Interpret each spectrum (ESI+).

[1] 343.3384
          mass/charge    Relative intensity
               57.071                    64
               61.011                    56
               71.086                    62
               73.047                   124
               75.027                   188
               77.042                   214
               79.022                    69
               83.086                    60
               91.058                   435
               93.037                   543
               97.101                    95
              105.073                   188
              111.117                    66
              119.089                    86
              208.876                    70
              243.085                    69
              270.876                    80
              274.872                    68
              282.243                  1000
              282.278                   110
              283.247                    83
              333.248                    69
Small ions: 111.117 C8H15+, 97.101 C7H13+, 83.086 C6H11+, 71.086 C5H11+, 57.071 C4H9+. It comes off at 2638 s.

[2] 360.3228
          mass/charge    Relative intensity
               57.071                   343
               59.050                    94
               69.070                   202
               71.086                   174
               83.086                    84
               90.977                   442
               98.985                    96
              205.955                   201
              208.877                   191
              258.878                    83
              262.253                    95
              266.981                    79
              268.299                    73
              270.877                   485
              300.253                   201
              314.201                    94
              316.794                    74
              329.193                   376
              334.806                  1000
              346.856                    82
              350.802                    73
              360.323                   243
Best ion formula, uncertain: C22H43NNaO+. Another ion of the same compound would help confirm this. It comes off at 2638 s.

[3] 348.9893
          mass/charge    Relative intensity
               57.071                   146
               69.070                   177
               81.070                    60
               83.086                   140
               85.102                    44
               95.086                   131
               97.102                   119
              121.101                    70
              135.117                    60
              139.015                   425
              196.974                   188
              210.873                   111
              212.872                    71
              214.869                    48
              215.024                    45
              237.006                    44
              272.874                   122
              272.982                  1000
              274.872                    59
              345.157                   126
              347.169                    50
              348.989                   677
Ion formula C9H18Cl3NaO4P+; adduct and structure open. It comes off at 2638 s.

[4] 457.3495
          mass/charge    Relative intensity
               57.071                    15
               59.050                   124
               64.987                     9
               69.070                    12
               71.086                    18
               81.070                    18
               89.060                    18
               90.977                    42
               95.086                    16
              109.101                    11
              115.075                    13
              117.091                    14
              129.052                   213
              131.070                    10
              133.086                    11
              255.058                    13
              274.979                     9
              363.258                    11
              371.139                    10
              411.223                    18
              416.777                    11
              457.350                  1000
Small ions: 117.091 C6H13O2+, 115.075 C6H11O2+, 109.101 C8H13+, 95.086 C7H11+, 89.060 C4H9O2+, 81.070 C6H9+, 71.086 C5H11+, 69.070 C5H9+, 57.071 C4H9+. It comes off at 2640 s.

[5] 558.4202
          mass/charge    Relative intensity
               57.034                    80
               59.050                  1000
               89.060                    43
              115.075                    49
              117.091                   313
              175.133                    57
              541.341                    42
[M+NH4]+ of C27H56O10; best candidate, uncertain: PPG (9), CC(O)COC(C)COC(C)COC(C)COC(C)COC(C)COC(C)COC(C)COC(C)CO. Class: Organooxygen compounds. It comes off at 2641 s.
Assigned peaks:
- m/z 57.034 C3H5O+
- m/z 59.050 C3H7O+
- m/z 89.060 C4H9O2+
- m/z 115.075 C6H11O2+
- m/z 117.091 C6H13O2+
- m/z 175.133 C9H19O3+
Candidates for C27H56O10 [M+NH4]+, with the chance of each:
- PPG (9), CC(O)COC(C)COC(C)COC(C)COC(C)COC(C)COC(C)COC(C)COC(C)CO (0.57)
- not listed (0.43)

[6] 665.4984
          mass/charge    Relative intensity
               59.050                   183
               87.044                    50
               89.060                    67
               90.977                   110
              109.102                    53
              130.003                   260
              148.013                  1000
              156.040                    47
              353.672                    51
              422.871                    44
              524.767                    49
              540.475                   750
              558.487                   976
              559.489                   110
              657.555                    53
C36H71N2NaO5P+; most likely C36H71N2O5P as [M+Na]+. No structure assigned. Another ion of the same compound would help confirm this. It comes off at 2642 s.
Assigned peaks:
- m/z 59.050 C3H7O+
- m/z 87.044 C4H7O2+
- m/z 109.102 C8H13+
- m/z 148.013 C2H8NNaO3P+
- m/z 540.475 C34H63NNaO2+ (C2H8NO3P lost)

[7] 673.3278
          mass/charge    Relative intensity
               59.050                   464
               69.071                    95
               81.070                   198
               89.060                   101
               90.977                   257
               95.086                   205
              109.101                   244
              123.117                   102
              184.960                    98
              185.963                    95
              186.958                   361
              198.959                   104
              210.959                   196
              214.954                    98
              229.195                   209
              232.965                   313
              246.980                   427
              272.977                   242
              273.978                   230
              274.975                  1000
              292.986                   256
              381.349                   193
Small ions: 123.117 C9H15+, 109.101 C8H13+, 95.086 C7H11+, 89.060 C4H9O2+, 81.070 C6H9+, 69.071 C5H9+. It comes off at 2643 s.

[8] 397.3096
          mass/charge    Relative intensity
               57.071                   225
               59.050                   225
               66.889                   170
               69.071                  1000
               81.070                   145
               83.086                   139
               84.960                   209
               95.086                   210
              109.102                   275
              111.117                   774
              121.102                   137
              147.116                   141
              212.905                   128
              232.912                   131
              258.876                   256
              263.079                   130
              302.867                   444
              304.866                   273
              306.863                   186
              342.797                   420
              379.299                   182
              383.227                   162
Mass differences fit H2O to 379.299. Small ions: 121.102 C9H13+, 111.117 C8H15+, 109.102 C8H13+, 95.086 C7H11+, 83.086 C6H11+, 81.070 C6H9+, 69.071 C5H9+. It comes off at 2645 s.

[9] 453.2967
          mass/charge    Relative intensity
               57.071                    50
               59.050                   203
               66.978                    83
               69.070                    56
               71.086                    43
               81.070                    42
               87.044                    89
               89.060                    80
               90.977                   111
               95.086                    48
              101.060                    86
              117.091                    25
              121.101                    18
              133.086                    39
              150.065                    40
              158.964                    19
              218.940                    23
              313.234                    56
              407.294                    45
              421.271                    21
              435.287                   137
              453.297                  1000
Mass differences fit H2O to 435.287, CH4O to 421.271, CH2O2 to 407.294. Small ions: 133.086 C6H13O3+, 121.101 C9H13+, 117.091 C6H13O2+, 101.060 C5H9O2+, 95.086 C7H11+, 89.060 C4H9O2+, 87.044 C4H7O2+, 81.070 C6H9+, 71.086 C5H11+, 69.070 C5H9+, 59.050 C3H7O+, 57.071 C4H9+. Possible markers: 133.086 (polyethylene glycol unit), 89.060 (polyethylene glycol unit). It comes off at 2647 s.

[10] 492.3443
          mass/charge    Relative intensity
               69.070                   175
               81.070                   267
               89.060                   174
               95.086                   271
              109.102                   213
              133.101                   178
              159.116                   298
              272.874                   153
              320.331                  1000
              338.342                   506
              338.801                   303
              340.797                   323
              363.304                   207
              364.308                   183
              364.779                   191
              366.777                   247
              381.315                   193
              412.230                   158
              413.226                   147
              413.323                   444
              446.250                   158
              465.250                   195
Ion formula C25H51NO6P+; adduct and structure open. This scan alone may not settle the call. It comes off at 2647 s.

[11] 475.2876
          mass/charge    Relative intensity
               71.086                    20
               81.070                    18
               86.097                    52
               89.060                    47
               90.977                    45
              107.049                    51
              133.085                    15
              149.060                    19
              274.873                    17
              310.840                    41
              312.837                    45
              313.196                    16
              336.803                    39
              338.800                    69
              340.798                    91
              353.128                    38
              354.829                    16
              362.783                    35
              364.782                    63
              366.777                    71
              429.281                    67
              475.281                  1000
Small ions: 107.049 C7H7O+, 89.060 C4H9O2+, 86.097 C5H12N+, 81.070 C6H9+, 71.086 C5H11+. Possible markers: 89.060 (polyethylene glycol unit), 86.097 (leucine or isoleucine immonium). It comes off at 2647 s.

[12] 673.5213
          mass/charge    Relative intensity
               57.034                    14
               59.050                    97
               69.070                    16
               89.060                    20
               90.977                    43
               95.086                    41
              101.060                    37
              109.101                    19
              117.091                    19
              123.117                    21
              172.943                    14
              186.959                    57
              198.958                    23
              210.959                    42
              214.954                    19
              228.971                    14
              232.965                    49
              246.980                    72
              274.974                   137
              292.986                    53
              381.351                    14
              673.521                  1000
Ion formula C36H74NaO9+; adduct and structure open. Another ion of the same compound would help confirm this. It comes off at 2648 s.

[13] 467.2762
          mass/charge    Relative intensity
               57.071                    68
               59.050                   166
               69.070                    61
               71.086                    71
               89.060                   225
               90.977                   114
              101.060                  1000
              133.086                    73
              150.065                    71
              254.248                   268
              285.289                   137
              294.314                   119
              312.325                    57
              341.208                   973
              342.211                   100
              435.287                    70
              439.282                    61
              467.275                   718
Best ion formula, uncertain: C22H44O8P+. This spectrum alone may not be enough to confirm it. It comes off at 2649 s.

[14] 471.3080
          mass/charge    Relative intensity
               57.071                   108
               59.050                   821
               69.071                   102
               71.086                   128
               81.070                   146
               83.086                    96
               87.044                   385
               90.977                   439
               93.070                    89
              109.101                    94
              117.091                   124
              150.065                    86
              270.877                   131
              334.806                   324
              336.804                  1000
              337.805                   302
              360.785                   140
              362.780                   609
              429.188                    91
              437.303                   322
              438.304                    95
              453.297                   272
Best ion formula, uncertain: C22H48O8P+. This spectrum alone may not be enough to confirm it. It comes off at 2652 s.

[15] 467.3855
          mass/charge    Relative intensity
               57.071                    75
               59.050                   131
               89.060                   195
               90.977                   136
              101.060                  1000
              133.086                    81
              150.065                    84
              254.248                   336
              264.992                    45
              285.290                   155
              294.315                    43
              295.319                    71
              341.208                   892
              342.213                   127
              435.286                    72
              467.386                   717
Small ions: 133.086 C6H13O3+, 101.060 C5H9O2+, 89.060 C4H9O2+, 57.071 C4H9+. Possible markers: 89.060 (polyethylene glycol unit). It comes off at 2653 s.

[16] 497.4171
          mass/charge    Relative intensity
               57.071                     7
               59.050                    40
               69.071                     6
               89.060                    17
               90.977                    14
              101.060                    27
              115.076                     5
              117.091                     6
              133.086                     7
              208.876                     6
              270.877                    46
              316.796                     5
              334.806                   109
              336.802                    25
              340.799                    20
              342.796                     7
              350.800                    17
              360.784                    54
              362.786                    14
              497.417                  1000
Best ion formula, uncertain: C28H58NaO5+. Another ion of the same compound would help confirm this. It comes off at 2654 s.

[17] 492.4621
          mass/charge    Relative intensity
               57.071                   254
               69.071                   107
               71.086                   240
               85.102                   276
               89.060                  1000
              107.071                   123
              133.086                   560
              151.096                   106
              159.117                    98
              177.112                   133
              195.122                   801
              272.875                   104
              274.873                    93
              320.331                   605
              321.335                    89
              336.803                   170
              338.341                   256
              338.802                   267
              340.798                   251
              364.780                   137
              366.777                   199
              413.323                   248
[M+NH4]+ of C28H58O5; a weak lead is 2-[2-[2-(2-icosoxyethoxy)ethoxy]ethoxy]ethanol, CCCCCCCCCCCCCCCCCCCCOCCOCCOCCOCCO or something close to it. It comes off at 2655 s.
Assigned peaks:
- m/z 57.071 C4H9+
- m/z 69.071 C5H9+
- m/z 71.086 C5H11+
- m/z 85.102 C6H13+
- m/z 107.071 C4H11O3+
- m/z 151.096 C6H15O4+
- m/z 159.117 C12H15+
- m/z 195.122 C8H19O5+
Candidates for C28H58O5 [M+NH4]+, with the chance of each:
- 2-[2-[2-(2-icosoxyethoxy)ethoxy]ethoxy]ethanol, CCCCCCCCCCCCCCCCCCCCOCCOCCOCCOCCO (0.35)
- not listed (0.65)

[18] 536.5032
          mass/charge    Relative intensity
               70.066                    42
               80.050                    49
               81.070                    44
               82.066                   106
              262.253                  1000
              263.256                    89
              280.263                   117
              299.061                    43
Ion formula C34H66NO3+; adduct and structure open. It comes off at 2660 s.

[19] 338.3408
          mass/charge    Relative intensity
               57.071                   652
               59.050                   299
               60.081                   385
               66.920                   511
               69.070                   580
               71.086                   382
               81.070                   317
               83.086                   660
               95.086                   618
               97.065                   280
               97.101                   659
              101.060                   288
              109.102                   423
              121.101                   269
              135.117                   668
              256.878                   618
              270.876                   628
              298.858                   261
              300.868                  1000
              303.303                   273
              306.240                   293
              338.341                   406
Ion formula C22H44NO+; adduct and structure open. It comes off at 2661 s.
Assigned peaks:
- m/z 57.071 C4H9+
- m/z 59.050 C3H7O+
- m/z 60.081 C3H10N+
- m/z 69.070 C5H9+
- m/z 71.086 C5H11+
- m/z 81.070 C6H9+
- m/z 83.086 C6H11+
- m/z 95.086 C7H11+
- m/z 97.065 C6H9O+
- m/z 97.101 C7H13+
- m/z 109.102 C8H13+
- m/z 121.101 C9H13+
- m/z 135.117 C10H15+
- m/z 338.341 C22H44NO+ (precursor)

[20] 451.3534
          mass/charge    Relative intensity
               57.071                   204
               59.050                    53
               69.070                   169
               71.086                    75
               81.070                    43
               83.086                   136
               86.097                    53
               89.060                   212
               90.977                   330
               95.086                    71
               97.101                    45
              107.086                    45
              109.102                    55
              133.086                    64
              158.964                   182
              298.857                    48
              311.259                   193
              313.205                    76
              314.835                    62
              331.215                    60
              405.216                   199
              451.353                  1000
Small ions: 133.086 C6H13O3+, 109.102 C8H13+, 107.086 C8H11+, 97.101 C7H13+, 95.086 C7H11+, 89.060 C4H9O2+, 86.097 C5H12N+, 83.086 C6H11+, 81.070 C6H9+, 71.086 C5H11+, 69.070 C5H9+, 59.050 C3H7O+. Possible markers: 133.086 (polyethylene glycol unit), 89.060 (polyethylene glycol unit), 86.097 (leucine or isoleucine immonium). It comes off at 2661 s.

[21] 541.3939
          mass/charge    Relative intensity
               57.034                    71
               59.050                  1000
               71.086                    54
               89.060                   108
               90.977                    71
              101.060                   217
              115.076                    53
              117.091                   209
[M+H]+ of C27H56O10; best candidate, uncertain: PPG (9), CC(O)COC(C)COC(C)COC(C)COC(C)COC(C)COC(C)COC(C)COC(C)CO. Class: Organooxygen compounds. It comes off at 2662 s.
Assigned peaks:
- m/z 57.034 C3H5O+
- m/z 59.050 C3H7O+
- m/z 71.086 C5H11+
- m/z 89.060 C4H9O2+
- m/z 101.060 C5H9O2+
- m/z 115.076 C6H11O2+
- m/z 117.091 C6H13O2+
Candidates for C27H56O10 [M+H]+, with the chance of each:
- PPG (9), CC(O)COC(C)COC(C)COC(C)COC(C)COC(C)COC(C)COC(C)COC(C)CO (0.63)
- not listed (0.37)

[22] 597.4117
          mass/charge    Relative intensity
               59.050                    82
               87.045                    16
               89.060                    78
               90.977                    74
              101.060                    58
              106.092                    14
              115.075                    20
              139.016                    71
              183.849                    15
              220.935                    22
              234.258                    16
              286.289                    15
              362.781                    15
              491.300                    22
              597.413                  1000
Best ion formula, uncertain: C35H58NaO6+. Another ion of the same compound would help confirm this. It comes off at 2664 s.
Assigned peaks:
- m/z 59.050 C3H7O+
- m/z 87.045 C4H7O2+
- m/z 101.060 C5H9O2+
- m/z 115.075 C6H11O2+
- m/z 597.413 C35H58NaO6+ (precursor)

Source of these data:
Organism or sample type: Bathymodiolus childressi
Acquired on: Q Exactive
Study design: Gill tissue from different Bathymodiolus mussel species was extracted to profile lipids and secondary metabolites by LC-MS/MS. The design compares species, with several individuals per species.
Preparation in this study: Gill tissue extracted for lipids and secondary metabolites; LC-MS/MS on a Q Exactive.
Sample metadata: material: gill tissue
Project: Bathymodiolus comp
